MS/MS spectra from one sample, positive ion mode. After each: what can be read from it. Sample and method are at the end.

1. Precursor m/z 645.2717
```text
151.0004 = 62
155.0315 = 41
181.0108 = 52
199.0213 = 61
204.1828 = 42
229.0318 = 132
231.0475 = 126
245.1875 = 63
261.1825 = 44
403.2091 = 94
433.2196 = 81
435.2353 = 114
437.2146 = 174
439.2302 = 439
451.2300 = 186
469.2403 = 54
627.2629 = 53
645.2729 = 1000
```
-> C28H46NaO15+; most likely C28H46O15 as [M+Na]+. No structure assigned. This scan alone may not settle the call. RT = 3.8 min.
Fragment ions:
  m/z 151.0004 C5H4NaO4+
  m/z 155.0315 C5H8NaO4+
  m/z 181.0108 C6H6NaO5+
  m/z 199.0213 C6H8NaO6+
  m/z 229.0318 C7H10NaO7+
  m/z 231.0475 C7H12NaO7+
  m/z 245.1875 C15H26NaO+
  m/z 261.1825 C15H26NaO2+
  m/z 403.2091 C21H32NaO6+
  m/z 433.2196 C22H34NaO7+
  m/z 435.2353 C22H36NaO7+
  m/z 437.2146 C21H34NaO8+
  m/z 439.2302 C21H36NaO8+
  m/z 451.2300 C22H36NaO8+
  m/z 627.2629 C28H44NaO14+ (loss of H2O)
  m/z 645.2729 C28H46NaO15+ (precursor)

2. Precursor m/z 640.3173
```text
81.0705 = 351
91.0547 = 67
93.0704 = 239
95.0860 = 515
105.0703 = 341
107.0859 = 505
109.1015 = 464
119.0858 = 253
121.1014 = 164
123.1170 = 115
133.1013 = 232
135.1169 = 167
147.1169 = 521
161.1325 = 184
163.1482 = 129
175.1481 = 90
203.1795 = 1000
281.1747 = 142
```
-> C28H50NO15+; most likely C28H46O15 as [M+NH4]+. No structure assigned. Another ion of the same compound would help confirm this. RT = 3.8 min.
Fragment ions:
  m/z 81.0705 C6H9+
  m/z 91.0547 C7H7+
  m/z 93.0704 C7H9+
  m/z 95.0860 C7H11+
  m/z 105.0703 C8H9+
  m/z 107.0859 C8H11+
  m/z 109.1015 C8H13+
  m/z 119.0858 C9H11+
  m/z 121.1014 C9H13+
  m/z 123.1170 C9H15+
  m/z 133.1013 C10H13+
  m/z 135.1169 C10H15+
  m/z 147.1169 C11H15+
  m/z 161.1325 C12H17+
  m/z 163.1482 C12H19+
  m/z 175.1481 C13H19+
  m/z 203.1795 C15H23+
  m/z 281.1747 C16H25O4+

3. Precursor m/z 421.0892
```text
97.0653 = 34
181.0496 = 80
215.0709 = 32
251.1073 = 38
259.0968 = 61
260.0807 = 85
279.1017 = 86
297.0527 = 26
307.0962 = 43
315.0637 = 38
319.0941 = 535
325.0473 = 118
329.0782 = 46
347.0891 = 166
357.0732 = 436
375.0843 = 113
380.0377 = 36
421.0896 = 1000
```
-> Best ion formula, uncertain: C21H18NaO8+. RT = 3.8 min.
Fragment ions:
  m/z 97.0653 C6H9O+
  m/z 181.0496 C9H9O4+
  m/z 215.0709 C13H11O3+
  m/z 251.1073 C17H15O2+
  m/z 259.0968 C15H15O4+
  m/z 260.0807 C16H13NaO2+•
  m/z 279.1017 C18H15O3+
  m/z 297.0527 C18H10NaO3+
  m/z 315.0637 C18H12NaO4+
  m/z 319.0941 C18H16NaO4+
  m/z 329.0782 C19H14NaO4+ (loss of C2H4O4)
  m/z 347.0891 C19H16NaO5+ (loss of C2H2O3)
  m/z 357.0732 C20H14NaO5+ (loss of CH2O2 + H2O)
  m/z 375.0843 C20H16NaO6+ (loss of CH2O2)
  m/z 421.0896 C21H18NaO8+ (precursor)

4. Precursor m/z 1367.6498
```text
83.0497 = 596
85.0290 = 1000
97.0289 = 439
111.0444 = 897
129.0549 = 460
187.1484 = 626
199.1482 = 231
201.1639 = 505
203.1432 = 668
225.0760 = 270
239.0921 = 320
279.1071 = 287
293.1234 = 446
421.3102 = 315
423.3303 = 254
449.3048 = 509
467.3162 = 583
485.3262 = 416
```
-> Best ion formula, uncertain: C64H103O31+. RT = 3.8 min.
Fragment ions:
  m/z 83.0497 C5H7O+
  m/z 85.0290 C4H5O2+
  m/z 97.0289 C5H5O2+
  m/z 111.0444 C6H7O2+
  m/z 129.0549 C6H9O3+
  m/z 187.1484 C14H19+
  m/z 199.1482 C15H19+
  m/z 201.1639 C15H21+
  m/z 203.1432 C14H19O+
  m/z 225.0760 C11H13O5+
  m/z 239.0921 C12H15O5+
  m/z 279.1071 C11H19O8+
  m/z 293.1234 C12H21O8+
  m/z 421.3102 C29H41O2+
  m/z 449.3048 C30H41O3+
  m/z 467.3162 C30H43O4+
  m/z 485.3262 C30H45O5+

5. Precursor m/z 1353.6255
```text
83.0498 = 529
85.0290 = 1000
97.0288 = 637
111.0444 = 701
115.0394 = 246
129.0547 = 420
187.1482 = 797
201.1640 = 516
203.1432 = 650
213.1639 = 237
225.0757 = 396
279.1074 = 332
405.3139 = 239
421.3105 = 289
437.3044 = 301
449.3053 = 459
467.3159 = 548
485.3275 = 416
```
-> Best ion formula, uncertain: C63H101O31+. RT = 3.8 min.
Fragment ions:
  m/z 83.0498 C5H7O+
  m/z 85.0290 C4H5O2+
  m/z 97.0288 C5H5O2+
  m/z 111.0444 C6H7O2+
  m/z 115.0394 C5H7O3+
  m/z 129.0547 C6H9O3+
  m/z 187.1482 C14H19+
  m/z 201.1640 C15H21+
  m/z 203.1432 C14H19O+
  m/z 213.1639 C16H21+
  m/z 225.0757 C11H13O5+
  m/z 279.1074 C11H19O8+
  m/z 421.3105 C29H41O2+
  m/z 449.3053 C30H41O3+
  m/z 467.3159 C30H43O4+
  m/z 485.3275 C30H45O5+

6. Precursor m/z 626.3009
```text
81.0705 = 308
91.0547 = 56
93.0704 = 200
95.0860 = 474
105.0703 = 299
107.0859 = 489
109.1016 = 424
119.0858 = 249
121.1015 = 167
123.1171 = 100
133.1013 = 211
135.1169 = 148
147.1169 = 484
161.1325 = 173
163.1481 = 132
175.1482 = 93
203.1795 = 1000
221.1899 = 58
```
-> C27H48NO15+; most likely C27H44O15 as [M+NH4]+. No structure assigned. RT = 3.8 min.
Fragment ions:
  m/z 81.0705 C6H9+
  m/z 91.0547 C7H7+
  m/z 93.0704 C7H9+
  m/z 95.0860 C7H11+
  m/z 105.0703 C8H9+
  m/z 107.0859 C8H11+
  m/z 109.1016 C8H13+
  m/z 119.0858 C9H11+
  m/z 121.1015 C9H13+
  m/z 123.1171 C9H15+
  m/z 133.1013 C10H13+
  m/z 135.1169 C10H15+
  m/z 147.1169 C11H15+
  m/z 161.1325 C12H17+
  m/z 163.1481 C12H19+
  m/z 175.1482 C13H19+
  m/z 203.1795 C15H23+
  m/z 221.1899 C15H25O+

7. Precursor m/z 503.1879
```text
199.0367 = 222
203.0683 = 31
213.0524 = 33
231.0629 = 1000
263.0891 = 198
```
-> Best ion formula, uncertain: C24H32NaO10+. RT = 3.8 min.
Fragment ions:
  m/z 199.0367 C10H8NaO3+
  m/z 231.0629 C11H12NaO4+
  m/z 263.0891 C12H16NaO5+

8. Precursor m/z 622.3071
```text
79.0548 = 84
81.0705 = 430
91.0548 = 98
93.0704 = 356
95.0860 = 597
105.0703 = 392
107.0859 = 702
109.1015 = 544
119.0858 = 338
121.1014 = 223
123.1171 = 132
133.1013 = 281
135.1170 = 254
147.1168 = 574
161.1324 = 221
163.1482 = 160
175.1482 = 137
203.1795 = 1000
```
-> Best ion formula, uncertain: C28H48NO14+. RT = 3.8 min.
Fragment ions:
  m/z 79.0548 C6H7+
  m/z 81.0705 C6H9+
  m/z 91.0548 C7H7+
  m/z 93.0704 C7H9+
  m/z 95.0860 C7H11+
  m/z 105.0703 C8H9+
  m/z 107.0859 C8H11+
  m/z 109.1015 C8H13+
  m/z 119.0858 C9H11+
  m/z 121.1014 C9H13+
  m/z 123.1171 C9H15+
  m/z 133.1013 C10H13+
  m/z 135.1170 C10H15+
  m/z 147.1168 C11H15+
  m/z 161.1324 C12H17+
  m/z 163.1482 C12H19+
  m/z 175.1482 C13H19+
  m/z 203.1795 C15H23+

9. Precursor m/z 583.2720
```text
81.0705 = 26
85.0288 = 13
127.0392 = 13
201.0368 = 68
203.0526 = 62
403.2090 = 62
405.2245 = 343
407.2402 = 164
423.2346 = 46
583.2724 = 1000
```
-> Best ion formula, uncertain: C27H44NaO12+. RT = 3.8 min.
Fragment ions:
  m/z 81.0705 C6H9+
  m/z 201.0368 C6H10NaO6+
  m/z 203.0526 C6H12NaO6+
  m/z 403.2090 C21H32NaO6+
  m/z 405.2245 C21H34NaO6+
  m/z 407.2402 C21H36NaO6+
  m/z 583.2724 C27H44NaO12+ (precursor)

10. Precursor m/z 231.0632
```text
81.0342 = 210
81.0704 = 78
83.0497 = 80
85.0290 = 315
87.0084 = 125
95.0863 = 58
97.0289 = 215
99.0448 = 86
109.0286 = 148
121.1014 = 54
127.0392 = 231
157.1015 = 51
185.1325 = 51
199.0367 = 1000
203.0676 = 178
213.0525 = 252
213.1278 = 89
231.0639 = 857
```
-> Best ion formula, uncertain: C11H12NaO4+. This scan alone may not settle the call. RT = 3.9 min.
Fragment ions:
  m/z 81.0342 C5H5O+
  m/z 81.0704 C6H9+
  m/z 83.0497 C5H7O+
  m/z 85.0290 C4H5O2+
  m/z 87.0084 C3H3O3+
  m/z 95.0863 C7H11+
  m/z 97.0289 C5H5O2+
  m/z 99.0448 C5H7O2+
  m/z 109.0286 C6H5O2+
  m/z 127.0392 C6H7O3+
  m/z 199.0367 C10H8NaO3+ (loss of CH4O)
  m/z 203.0676 C10H12NaO3+ (loss of CO)
  m/z 213.0525 C11H10NaO3+ (loss of H2O)
  m/z 231.0639 C11H12NaO4+ (precursor)

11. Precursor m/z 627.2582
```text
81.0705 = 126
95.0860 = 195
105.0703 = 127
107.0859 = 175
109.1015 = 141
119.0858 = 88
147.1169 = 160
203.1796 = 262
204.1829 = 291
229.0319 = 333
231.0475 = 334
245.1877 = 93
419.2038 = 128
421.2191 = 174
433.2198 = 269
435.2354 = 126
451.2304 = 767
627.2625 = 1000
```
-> Fragments with one fitting formula: 147.1169 C11H15+, 119.0858 C9H11+, 109.1015 C8H13+, 107.0859 C8H11+, 105.0703 C8H9+, 95.0860 C7H11+, 81.0705 C6H9+. No confident formula. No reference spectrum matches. RT = 3.9 min

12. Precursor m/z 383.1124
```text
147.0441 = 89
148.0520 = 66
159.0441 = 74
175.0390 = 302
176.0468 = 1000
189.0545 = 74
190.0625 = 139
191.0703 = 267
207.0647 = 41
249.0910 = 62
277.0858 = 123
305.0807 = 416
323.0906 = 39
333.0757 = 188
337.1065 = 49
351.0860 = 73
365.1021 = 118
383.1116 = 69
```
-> C21H19O7+; most likely C21H18O7 as [M+H]+. No structure assigned. RT = 3.9 min.
Fragment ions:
  m/z 147.0441 C9H7O2+
  m/z 159.0441 C10H7O2+
  m/z 175.0390 C10H7O3+
  m/z 176.0468 C10H8O3+•
  m/z 189.0545 C11H9O3+
  m/z 190.0625 C11H10O3+•
  m/z 191.0703 C11H11O3+
  m/z 249.0910 C17H13O2+
  m/z 277.0858 C18H13O3+
  m/z 305.0807 C19H13O4+ (loss of C2H6O3)
  m/z 333.0757 C20H13O5+ (loss of CH6O2)
  m/z 351.0860 C20H15O6+ (loss of CH4O)
  m/z 365.1021 C21H17O6+ (loss of H2O)
  m/z 383.1116 C21H19O7+ (precursor)

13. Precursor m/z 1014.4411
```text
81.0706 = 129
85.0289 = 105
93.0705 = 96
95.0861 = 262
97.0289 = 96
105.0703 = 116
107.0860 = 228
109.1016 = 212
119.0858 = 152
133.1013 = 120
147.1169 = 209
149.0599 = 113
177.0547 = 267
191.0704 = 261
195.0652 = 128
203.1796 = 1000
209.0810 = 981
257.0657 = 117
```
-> Fragments with one fitting formula: 147.1169 C11H15+, 133.1013 C10H13+, 119.0858 C9H11+, 109.1016 C8H13+, 107.0860 C8H11+, 105.0703 C8H9+, 97.0289 C5H5O2+, 95.0861 C7H11+, 93.0705 C7H9+, 85.0289 C4H5O2+, 81.0706 C6H9+. No confident formula. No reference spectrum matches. RT = 3.9 min

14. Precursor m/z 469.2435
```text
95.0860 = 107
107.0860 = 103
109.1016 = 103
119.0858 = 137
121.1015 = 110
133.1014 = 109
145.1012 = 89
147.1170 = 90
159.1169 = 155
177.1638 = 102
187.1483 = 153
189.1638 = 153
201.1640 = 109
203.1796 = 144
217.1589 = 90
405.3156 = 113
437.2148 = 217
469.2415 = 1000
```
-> Fragments with one fitting formula: 159.1169 C12H15+, 147.1170 C11H15+, 145.1012 C11H13+, 133.1014 C10H13+, 121.1015 C9H13+, 119.0858 C9H11+, 109.1016 C8H13+, 107.0860 C8H11+, 95.0860 C7H11+. No confident formula. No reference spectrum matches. RT = 3.9 min

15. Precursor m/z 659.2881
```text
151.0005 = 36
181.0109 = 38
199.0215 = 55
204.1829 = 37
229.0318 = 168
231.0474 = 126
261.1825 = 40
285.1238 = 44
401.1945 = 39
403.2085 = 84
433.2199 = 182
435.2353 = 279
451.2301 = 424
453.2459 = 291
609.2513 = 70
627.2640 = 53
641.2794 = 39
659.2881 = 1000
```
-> Best ion formula, uncertain: C29H48NaO15+. RT = 3.9 min.
Fragment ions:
  m/z 151.0005 C5H4NaO4+
  m/z 181.0109 C6H6NaO5+
  m/z 199.0215 C6H8NaO6+
  m/z 229.0318 C7H10NaO7+
  m/z 231.0474 C7H12NaO7+
  m/z 261.1825 C15H26NaO2+
  m/z 401.1945 C21H30NaO6+
  m/z 433.2199 C22H34NaO7+
  m/z 435.2353 C22H36NaO7+
  m/z 451.2301 C22H36NaO8+
  m/z 453.2459 C22H38NaO8+
  m/z 627.2640 C28H44NaO14+ (loss of CH4O)
  m/z 641.2794 C29H46NaO14+ (loss of H2O)
  m/z 659.2881 C29H48NaO15+ (precursor)

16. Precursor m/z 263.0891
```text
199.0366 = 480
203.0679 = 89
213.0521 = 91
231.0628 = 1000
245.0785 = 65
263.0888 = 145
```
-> Best ion formula, uncertain: C12H16NaO5+. Possibly formed in the source. RT = 4.0 min.
Fragment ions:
  m/z 203.0679 C10H12NaO3+ (loss of C2H4O2)
  m/z 231.0628 C11H12NaO4+ (loss of CH4O)
  m/z 245.0785 C12H14NaO4+ (loss of H2O)
  m/z 263.0888 C12H16NaO5+ (precursor)

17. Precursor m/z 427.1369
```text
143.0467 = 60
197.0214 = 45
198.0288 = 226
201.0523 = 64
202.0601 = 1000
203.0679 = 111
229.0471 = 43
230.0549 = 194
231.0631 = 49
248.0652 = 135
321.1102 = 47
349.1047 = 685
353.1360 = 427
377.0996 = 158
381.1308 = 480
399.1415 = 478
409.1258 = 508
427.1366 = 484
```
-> Reads as calcium adduct ion (CaC15H28N2O8Na+). RT = 4.0 min

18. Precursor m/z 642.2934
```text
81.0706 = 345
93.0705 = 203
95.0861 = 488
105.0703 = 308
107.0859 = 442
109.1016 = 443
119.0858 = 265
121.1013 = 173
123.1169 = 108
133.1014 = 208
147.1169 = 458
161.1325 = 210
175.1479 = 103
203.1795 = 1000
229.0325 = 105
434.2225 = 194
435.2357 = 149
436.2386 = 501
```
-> C27H48NO16+; most likely C27H44O16 as [M+NH4]+. No structure assigned. RT = 4.0 min.
Fragment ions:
  m/z 81.0706 C6H9+
  m/z 93.0705 C7H9+
  m/z 95.0861 C7H11+
  m/z 105.0703 C8H9+
  m/z 107.0859 C8H11+
  m/z 109.1016 C8H13+
  m/z 119.0858 C9H11+
  m/z 121.1013 C9H13+
  m/z 123.1169 C9H15+
  m/z 133.1014 C10H13+
  m/z 147.1169 C11H15+
  m/z 161.1325 C12H17+
  m/z 175.1479 C13H19+
  m/z 203.1795 C15H23+

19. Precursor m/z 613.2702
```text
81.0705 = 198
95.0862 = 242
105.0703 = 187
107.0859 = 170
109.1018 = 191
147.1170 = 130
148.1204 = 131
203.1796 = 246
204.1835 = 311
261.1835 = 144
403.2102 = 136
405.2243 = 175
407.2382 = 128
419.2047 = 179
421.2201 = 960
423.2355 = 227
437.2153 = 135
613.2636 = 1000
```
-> Fragments with one fitting formula: 147.1170 C11H15+, 109.1018 C8H13+, 107.0859 C8H11+, 105.0703 C8H9+, 95.0862 C7H11+, 81.0705 C6H9+. No confident formula. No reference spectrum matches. RT = 4.1 min

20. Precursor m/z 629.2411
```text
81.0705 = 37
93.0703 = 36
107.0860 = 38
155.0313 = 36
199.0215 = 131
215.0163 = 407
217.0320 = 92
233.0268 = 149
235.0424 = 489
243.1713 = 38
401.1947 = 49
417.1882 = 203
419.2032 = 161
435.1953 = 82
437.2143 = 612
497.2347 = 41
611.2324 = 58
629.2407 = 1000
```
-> C27H42NaO15+; most likely C27H42O15 as [M+Na]+. No structure assigned. Another ion of the same compound would help confirm this. RT = 4.1 min.
Fragment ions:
  m/z 81.0705 C6H9+
  m/z 93.0703 C7H9+
  m/z 107.0860 C8H11+
  m/z 155.0313 C5H8NaO4+
  m/z 199.0215 C6H8NaO6+
  m/z 215.0163 C6H8NaO7+
  m/z 217.0320 C6H10NaO7+
  m/z 233.0268 C6H10NaO8+
  m/z 235.0424 C6H12NaO8+
  m/z 401.1947 C21H30NaO6+
  m/z 417.1882 C21H30NaO7+
  m/z 437.2143 C21H34NaO8+
  m/z 611.2324 C27H40NaO14+ (loss of H2O)
  m/z 629.2407 C27H42NaO15+ (precursor)

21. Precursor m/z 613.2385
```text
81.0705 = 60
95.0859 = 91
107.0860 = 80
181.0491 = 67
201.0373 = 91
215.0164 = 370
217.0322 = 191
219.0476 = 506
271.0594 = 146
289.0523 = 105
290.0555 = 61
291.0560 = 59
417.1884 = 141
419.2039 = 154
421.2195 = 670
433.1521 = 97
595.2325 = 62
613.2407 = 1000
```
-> Fragments with one fitting formula: 107.0860 C8H11+, 95.0859 C7H11+, 81.0705 C6H9+. No confident formula. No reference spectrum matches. RT = 4.1 min

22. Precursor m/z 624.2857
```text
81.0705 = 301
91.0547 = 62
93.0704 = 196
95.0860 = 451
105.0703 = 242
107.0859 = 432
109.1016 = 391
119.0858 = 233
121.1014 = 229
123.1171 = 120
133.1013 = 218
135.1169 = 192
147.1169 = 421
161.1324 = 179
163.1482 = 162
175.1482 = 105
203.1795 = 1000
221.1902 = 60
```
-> C27H46NO15+; most likely C27H42O15 as [M+NH4]+. No structure assigned. RT = 4.2 min.
Fragment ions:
  m/z 81.0705 C6H9+
  m/z 91.0547 C7H7+
  m/z 93.0704 C7H9+
  m/z 95.0860 C7H11+
  m/z 105.0703 C8H9+
  m/z 107.0859 C8H11+
  m/z 109.1016 C8H13+
  m/z 119.0858 C9H11+
  m/z 121.1014 C9H13+
  m/z 123.1171 C9H15+
  m/z 133.1013 C10H13+
  m/z 135.1169 C10H15+
  m/z 147.1169 C11H15+
  m/z 161.1324 C12H17+
  m/z 163.1482 C12H19+
  m/z 175.1482 C13H19+
  m/z 203.1795 C15H23+
  m/z 221.1902 C15H25O+

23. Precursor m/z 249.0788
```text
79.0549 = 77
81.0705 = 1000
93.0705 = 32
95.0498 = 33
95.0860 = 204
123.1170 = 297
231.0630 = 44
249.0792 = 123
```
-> Fragments with one fitting formula: 123.1170 C9H15+, 95.0860 C7H11+, 81.0705 C6H9+, 79.0549 C6H7+. Formula candidates: C10H17O5S+ (score 0.38, explains 92%). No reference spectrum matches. RT = 4.2 min

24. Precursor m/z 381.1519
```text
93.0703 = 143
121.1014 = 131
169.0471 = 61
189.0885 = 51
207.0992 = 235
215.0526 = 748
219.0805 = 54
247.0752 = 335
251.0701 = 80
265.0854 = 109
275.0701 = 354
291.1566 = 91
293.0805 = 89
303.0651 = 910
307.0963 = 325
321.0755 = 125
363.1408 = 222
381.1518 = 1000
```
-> C17H26NaO8+; most likely C17H26O8 as [M+Na]+. No structure assigned. RT = 4.2 min

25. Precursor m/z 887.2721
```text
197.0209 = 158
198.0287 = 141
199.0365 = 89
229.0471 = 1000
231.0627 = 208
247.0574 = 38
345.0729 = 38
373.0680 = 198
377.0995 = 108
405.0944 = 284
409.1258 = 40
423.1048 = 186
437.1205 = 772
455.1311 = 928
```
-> Best ion formula, uncertain: C44H48NaO18+. RT = 4.2 min.
Fragment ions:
  m/z 197.0209 C10H6NaO3+
  m/z 198.0287 C10H7NaO3+•
  m/z 199.0365 C10H8NaO3+
  m/z 229.0471 C11H10NaO4+
  m/z 231.0627 C11H12NaO4+
  m/z 373.0680 C20H14NaO6+
  m/z 377.0995 C20H18NaO6+
  m/z 405.0944 C21H18NaO7+
  m/z 409.1258 C21H22NaO7+
  m/z 423.1048 C21H20NaO8+
  m/z 437.1205 C22H22NaO8+
  m/z 455.1311 C22H24NaO9+

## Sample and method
Species: Stachytarpheta cayennensis
MS platform: Q Exactive
Latitude and longitude as deposited: 21.64 N, 158.06 W
Material: plant
Method: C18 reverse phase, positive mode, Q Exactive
Extract: methanol-water (4:1)
Study: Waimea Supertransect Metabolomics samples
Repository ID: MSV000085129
